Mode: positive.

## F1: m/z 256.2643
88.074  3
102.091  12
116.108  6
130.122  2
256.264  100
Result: Tentatively Palmitamide, CCCCCCCCCCCCCCCC(N)=O or a related isomer (C16H33NO, [M+H]+). Confidence 0.67. Retention time: 497 s.
Chance of each structure for C16H33NO [M+H]+: Palmitamide, CCCCCCCCCCCCCCCC(N)=O (49%); N-methylpentadecanamide, CCCCCCCCCCCCCCC(=O)NC (5%); not listed (46%)
Fragment ions: 256.264 precursor; 130.122 C7H16NO+ (loss of C9H18); 116.108 C6H14NO+ (loss of C10H20); 102.091 C5H12NO+ (loss of C11H22)

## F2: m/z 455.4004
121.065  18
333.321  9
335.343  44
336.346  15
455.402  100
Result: Best ion formula, uncertain: C30H51N2O+. Confidence 0.65. Retention time: 500 s.
Fragment ions: 455.402 precursor; 335.343 C22H43N2+ (loss of C8H8O); 121.065 C8H9O+

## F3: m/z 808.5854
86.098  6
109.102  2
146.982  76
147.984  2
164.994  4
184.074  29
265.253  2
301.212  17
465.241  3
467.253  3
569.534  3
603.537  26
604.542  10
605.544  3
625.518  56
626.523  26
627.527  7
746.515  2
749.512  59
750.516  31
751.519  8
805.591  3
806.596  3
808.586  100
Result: Composition C44H84NNaO8P+; not identified further. Likely class: Glycerophospholipids. Confidence 0.95. Retention time: 533 s.
Fragment ions: 808.586 precursor; 750.516 C41H76NaO8P+•; 749.512 C41H75NaO8P+ (loss of C3H9N); 603.537 C39H71O4+; 146.982 C2H5NaO4P+

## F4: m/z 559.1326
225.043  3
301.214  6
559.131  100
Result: Likely siloxane background ion. This scan alone may not settle the call. Confidence 0.93. Retention time: 535 s.

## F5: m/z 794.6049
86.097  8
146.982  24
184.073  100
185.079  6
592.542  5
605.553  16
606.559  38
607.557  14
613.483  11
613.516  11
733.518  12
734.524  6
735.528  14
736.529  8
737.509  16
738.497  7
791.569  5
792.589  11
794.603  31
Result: C46H85NO7P+; most likely C46H84NO7P as [M+H]+. No structure assigned. Likely class: Glycerophospholipids. This scan alone may not settle the call. Confidence 0.79. Retention time: 550 s.
Fragment ions: 794.603 precursor; 736.529 C42H75NO7P+ (loss of C4H10); 605.553 C39H73O4+ (loss of C7H12NO3P); 592.542 C34H75NO4P+; 184.073 C5H15NO4P+; 86.097 C5H12N+

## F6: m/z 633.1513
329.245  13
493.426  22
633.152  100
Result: Likely siloxane background ion. This scan alone may not settle the call. Confidence 0.93. Retention time: 571 s.

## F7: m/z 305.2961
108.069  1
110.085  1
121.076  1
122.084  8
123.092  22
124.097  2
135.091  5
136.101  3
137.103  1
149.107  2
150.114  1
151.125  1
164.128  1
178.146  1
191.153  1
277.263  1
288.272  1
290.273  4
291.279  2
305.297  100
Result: Best ion formula, uncertain: C20H37N2+. Confidence 0.64. Retention time: 597 s.
Fragment ions: 305.297 precursor; 291.279 C19H35N2+ (loss of CH2); 290.273 C19H34N2+•; 149.107 C9H13N2+ (loss of C11H24); 123.092 C7H11N2+ (loss of C13H26); 122.084 C7H10N2+•

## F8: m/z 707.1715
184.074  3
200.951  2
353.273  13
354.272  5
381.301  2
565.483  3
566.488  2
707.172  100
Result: Likely siloxane background ion. This scan alone may not settle the call. Confidence 0.93. Retention time: 600 s.

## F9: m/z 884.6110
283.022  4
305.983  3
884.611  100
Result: Likely the lipid Hex2Cer 34:1;O2 (C46H87NO13, [M+Na]+). This scan alone may not settle the call. Confidence 0.76. Retention time: 604 s.
Fragment ions: 884.611 precursor; 305.983 C7H7NaO12+•

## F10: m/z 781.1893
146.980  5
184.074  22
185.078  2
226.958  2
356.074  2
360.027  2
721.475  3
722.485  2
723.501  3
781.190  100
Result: Likely siloxane background ion. This scan alone may not settle the call. Confidence 0.93. Retention time: 628 s.

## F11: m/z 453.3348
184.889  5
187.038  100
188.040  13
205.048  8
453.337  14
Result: Best ion formula, uncertain: C28H46NaO3+. Confidence 0.58. Retention time: 638 s.
Chance of each structure for C28H46O3 [M+Na]+: Cc1c(O)cc2c(c1C=O)OC(C)(CCCC(C)CCCC(C)CCCC(C)C)CC2 (11%); Cc1cc(O)c(C=O)c2c1OC(C)(CCCC(C)CCCC(C)CCCC(C)C)CC2 (10%); CC(=O)c1c(O)ccc2c1OC(C)(CCCC(C)CCCC(C)CCCC(C)C)CC2 (6%); CC(=O)c1cc2c(cc1O)OC(C)(CCCC(C)CCCC(C)CCCC(C)C)CC2 (4%); not listed (69%)
Fragment ions: 453.337 precursor; 187.038 C9H8NaO3+

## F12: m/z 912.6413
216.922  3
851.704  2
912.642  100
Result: Best ion formula, uncertain: C48H91NNaO13+. This scan alone may not settle the call. Retention time: 640 s.

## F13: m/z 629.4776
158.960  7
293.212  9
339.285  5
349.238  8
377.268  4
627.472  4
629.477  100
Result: Best ion formula, uncertain: C37H66NaO6+. Retention time: 646 s.
Fragment ions: 349.238 C21H33O4+; 293.212 C18H29O3+

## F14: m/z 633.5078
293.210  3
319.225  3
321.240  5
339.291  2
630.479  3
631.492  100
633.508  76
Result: Best ion formula, uncertain: C37H70NaO6+. Retention time: 651 s.

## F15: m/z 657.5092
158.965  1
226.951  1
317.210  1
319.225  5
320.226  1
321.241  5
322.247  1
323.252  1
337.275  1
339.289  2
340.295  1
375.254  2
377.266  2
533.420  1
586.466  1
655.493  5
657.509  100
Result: Composition C39H70NaO6+; not identified further. Confidence 0.98. Retention time: 656 s.
Fragment ions: 657.509 precursor; 377.266 C21H38NaO4+; 375.254 C23H35O4+; 337.275 C21H37O3+; 319.225 C18H32NaO3+

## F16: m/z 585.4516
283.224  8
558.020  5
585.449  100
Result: Best ion formula, uncertain: C35H62NaO5+. Retention time: 661 s.
Fragment ions: 585.449 precursor; 283.224 C15H32NaO3+

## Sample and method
Source given for the study: food metagenome
Instrument: maXis
Study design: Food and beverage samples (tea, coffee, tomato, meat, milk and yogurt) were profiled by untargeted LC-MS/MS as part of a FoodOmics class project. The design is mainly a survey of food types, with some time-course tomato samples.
Sample metadata: method: C18 reversed-phase UHPLC, maXis Impact, positive mode; extract: ethanol; material: beef
Study: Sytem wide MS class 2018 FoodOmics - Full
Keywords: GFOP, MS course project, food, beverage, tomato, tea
